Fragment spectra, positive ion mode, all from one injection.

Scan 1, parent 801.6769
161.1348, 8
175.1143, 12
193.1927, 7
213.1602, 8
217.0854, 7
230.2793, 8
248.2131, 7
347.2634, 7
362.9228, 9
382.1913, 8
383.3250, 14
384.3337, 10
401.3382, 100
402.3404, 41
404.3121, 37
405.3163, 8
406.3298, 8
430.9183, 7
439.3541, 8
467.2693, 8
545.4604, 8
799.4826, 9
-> Best ion formula, uncertain: C54H89O4+. Observed at 582 s.

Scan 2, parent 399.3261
111.1177, 18 C8H15+
112.1230, 8
133.1028, 10 C10H13+
161.0980, 8
161.1343, 8 C12H17+
205.0846, 10
213.1613, 8 C16H21+ loss of C11H22O2
241.1060, 9
251.1848, 8
252.1864, 8
271.2063, 39 C19H27O+ loss of C8H16O
272.2128, 12
288.2068, 12
289.2181, 12 C19H29O2+ loss of C8H14
327.2658, 8 C23H35O+ loss of C4H8O
334.9654, 8
337.2928, 9
381.3172, 19 C27H41O+ loss of H2O
397.1816, 10
397.2431, 8
397.2968, 8
399.3251, 100 C27H43O2+ precursor
-> Best ion formula, uncertain: C27H43O2+. Estimated probability 0.79. Observed at 586 s.

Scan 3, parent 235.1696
119.0862, 20 C9H11+ loss of C6H12O2
121.0681, 21
133.0992, 54 C10H13+ loss of C5H10O2
135.0809, 23 C9H11O+ loss of C6H12O
135.1148, 24
145.0986, 18
149.0978, 29 C10H13O+ loss of C5H10O
149.1296, 24
157.1016, 30 C12H13+ loss of C3H10O2
159.0810, 17
159.1155, 35 C12H15+ loss of C3H8O2
173.1288, 35
175.1113, 30 C12H15O+ loss of C3H8O
175.1458, 31
199.1488, 35 C15H19+ loss of 2 H2O
201.1269, 23 C14H17O+ loss of CH6O
215.1453, 24
217.1580, 39 C15H21O+ loss of H2O
219.1335, 17
233.1142, 23
233.1553, 54
235.1706, 100 C15H23O2+ precursor
-> Ion formula C15H23O2+; adduct and structure open. Estimated probability 1.00. Observed at 184 s.

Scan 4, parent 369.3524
105.0714, 5 C8H9+
121.1016, 4 C9H13+
125.1353, 3
133.1029, 4 C10H13+
135.1164, 6 C10H15+
147.1177, 15 C11H15+
149.1350, 7
151.1473, 6 C11H19+
161.1329, 8 C12H17+
175.1501, 8 C13H19+ loss of C14H26
187.1490, 5 C14H19+ loss of C13H26
193.1950, 3 C14H25+ loss of C13H20
215.1871, 5
229.1915, 5
243.2108, 8 C18H27+ loss of C9H18
244.2203, 3
257.2273, 6 C19H29+ loss of C8H16
259.2430, 5 C19H31+ loss of C8H14
273.2583, 6 C20H33+ loss of C7H12
285.2587, 3 C21H33+ loss of C6H12
327.2309, 3
369.3530, 100 C27H45+ precursor
-> Best ion formula, uncertain: C27H45+. Estimated probability 0.85. Observed at 429 s.

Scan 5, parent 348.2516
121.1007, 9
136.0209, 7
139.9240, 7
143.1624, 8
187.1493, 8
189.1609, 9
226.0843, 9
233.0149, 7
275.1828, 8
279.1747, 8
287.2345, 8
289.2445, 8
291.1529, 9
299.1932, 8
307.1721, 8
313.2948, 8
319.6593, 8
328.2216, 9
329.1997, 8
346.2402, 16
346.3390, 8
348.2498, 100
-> Best ion formula, uncertain: C21H34NO3+. Observed at 483 s.

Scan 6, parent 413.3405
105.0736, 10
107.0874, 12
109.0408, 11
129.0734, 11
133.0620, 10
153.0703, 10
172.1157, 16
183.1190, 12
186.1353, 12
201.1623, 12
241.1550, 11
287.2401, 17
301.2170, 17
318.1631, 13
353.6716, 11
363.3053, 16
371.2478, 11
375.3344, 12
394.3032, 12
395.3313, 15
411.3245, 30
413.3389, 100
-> Best ion formula, uncertain: C28H45O2+. Observed at 553 s.

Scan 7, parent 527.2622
187.1456, 7
219.1791, 5
229.1166, 6
235.1435, 5
237.1430, 5
247.1342, 5 C15H19O3+
277.1839, 5
323.6603, 5
359.1984, 5
397.1953, 18 C22H30NaO5+ loss of C6H10O3
425.2382, 5
445.2571, 5
447.2621, 5
451.2585, 6
453.2619, 6 C26H38NaO5+ loss of C2H2O3
467.2384, 77 C26H36NaO6+ loss of C2H4O2
468.2441, 15
469.2396, 5
485.2495, 15 C26H38NaO7+ loss of C2H2O
525.2864, 15
525.3521, 6
527.2597, 100 C28H40NaO8+ precursor
-> Best ion formula, uncertain: C28H40NaO8+. Estimated probability 0.58. Observed at 369 s.

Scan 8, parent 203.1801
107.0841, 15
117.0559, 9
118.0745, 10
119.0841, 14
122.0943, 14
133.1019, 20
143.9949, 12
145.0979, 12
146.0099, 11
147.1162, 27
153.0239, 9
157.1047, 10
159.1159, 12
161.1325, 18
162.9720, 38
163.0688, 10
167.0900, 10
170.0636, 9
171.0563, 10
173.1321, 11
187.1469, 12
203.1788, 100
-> Best ion formula, uncertain: C15H23+. Observed at 190 s.

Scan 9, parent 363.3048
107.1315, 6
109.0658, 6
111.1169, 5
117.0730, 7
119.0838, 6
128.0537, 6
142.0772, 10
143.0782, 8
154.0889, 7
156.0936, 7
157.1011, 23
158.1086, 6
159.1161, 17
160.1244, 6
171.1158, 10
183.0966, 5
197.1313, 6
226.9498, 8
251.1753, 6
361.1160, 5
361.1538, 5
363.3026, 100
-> Best ion formula, uncertain: C27H39+. This spectrum alone may not be enough to confirm it. Observed at 542 s.

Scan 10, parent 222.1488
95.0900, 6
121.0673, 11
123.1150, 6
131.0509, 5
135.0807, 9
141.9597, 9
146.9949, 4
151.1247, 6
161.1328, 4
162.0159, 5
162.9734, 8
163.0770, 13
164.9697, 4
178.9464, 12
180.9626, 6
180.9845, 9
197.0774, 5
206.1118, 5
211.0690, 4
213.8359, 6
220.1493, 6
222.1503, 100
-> Best ion formula, uncertain: C13H20NO2+. Observed at 150 s.

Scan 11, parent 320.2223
122.9274, 9
139.1181, 8
145.1060, 18
150.0893, 9
150.9462, 8
166.1269, 9
174.1042, 10
175.1112, 8 C12H15O+ loss of C7H15NO2
193.0728, 10
199.1415, 8
222.1111, 9 C12H16NO3+ loss of C7H14
246.1868, 100 C16H24NO+ loss of C3H6O2
247.1883, 11
260.0807, 9
274.1818, 9 C17H24NO2+ loss of C2H6O
274.2335, 8
276.8924, 10
302.1886, 8
304.1530, 10
304.1904, 13 C18H26NO3+ loss of CH4
318.2234, 16
320.2223, 98 C19H30NO3+ precursor
-> Best ion formula, uncertain: C19H30NO3+. Estimated probability 0.54. Observed at 291 s.

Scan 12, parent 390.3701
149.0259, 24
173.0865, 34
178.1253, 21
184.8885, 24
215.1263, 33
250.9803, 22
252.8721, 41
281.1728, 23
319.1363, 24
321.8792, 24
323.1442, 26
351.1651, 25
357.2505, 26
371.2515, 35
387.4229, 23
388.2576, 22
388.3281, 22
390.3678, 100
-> Best ion formula, uncertain: C24H49NNaO+. Another ion of the same compound would help confirm this. Much of the strong signal is not assigned to this ion. Observed at 667 s.

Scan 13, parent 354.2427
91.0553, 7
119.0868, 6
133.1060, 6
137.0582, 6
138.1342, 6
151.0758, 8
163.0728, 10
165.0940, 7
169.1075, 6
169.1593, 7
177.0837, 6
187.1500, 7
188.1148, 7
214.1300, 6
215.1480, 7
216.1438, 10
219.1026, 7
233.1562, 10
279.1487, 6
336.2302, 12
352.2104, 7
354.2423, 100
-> Best ion formula, uncertain: C23H32NO2+. Observed at 324 s.

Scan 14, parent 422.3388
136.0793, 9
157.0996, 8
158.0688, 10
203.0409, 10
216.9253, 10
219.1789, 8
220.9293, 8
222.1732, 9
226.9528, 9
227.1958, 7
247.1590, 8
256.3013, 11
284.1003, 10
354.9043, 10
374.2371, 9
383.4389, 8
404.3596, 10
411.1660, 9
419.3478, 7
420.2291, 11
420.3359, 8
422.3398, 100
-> Best ion formula, uncertain: C27H45NNaO+. Another ion of the same compound would help confirm this. Observed at 621 s.

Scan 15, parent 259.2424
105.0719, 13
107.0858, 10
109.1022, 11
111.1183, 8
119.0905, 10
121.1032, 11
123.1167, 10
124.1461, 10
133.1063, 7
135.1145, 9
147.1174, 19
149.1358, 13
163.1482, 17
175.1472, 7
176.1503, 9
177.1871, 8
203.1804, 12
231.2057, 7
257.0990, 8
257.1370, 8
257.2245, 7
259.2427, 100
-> Best ion formula, uncertain: C19H31+. Observed at 342 s.

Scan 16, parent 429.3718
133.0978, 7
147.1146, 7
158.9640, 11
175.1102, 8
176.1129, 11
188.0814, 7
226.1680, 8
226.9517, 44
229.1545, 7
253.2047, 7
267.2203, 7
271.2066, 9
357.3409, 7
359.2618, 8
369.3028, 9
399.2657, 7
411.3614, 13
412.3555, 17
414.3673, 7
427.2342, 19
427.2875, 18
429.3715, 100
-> Best ion formula, uncertain: C29H49O2+. Observed at 631 s.

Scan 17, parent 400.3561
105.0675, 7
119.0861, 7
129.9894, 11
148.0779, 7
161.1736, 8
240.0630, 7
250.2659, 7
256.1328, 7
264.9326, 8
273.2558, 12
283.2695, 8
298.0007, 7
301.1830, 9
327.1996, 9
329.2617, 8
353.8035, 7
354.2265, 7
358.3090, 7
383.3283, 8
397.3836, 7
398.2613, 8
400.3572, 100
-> Best ion formula, uncertain: C27H46NO+. This scan alone may not settle the call. Observed at 622 s.

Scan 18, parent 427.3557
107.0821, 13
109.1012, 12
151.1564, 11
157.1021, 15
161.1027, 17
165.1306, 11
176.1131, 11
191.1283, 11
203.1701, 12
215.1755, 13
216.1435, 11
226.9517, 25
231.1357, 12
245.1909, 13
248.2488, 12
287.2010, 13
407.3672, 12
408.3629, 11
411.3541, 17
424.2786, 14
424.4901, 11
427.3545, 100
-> Best ion formula, uncertain: C29H47O2+. This scan alone may not settle the call. Observed at 589 s.

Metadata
Sample origin: Cyanobacteria
Acquired on: maXis
Preparation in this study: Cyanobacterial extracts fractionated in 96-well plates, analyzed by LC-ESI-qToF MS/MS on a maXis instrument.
Method: LC-ESI-qToF MS/MS, maXis
Project: Cyanobacteria
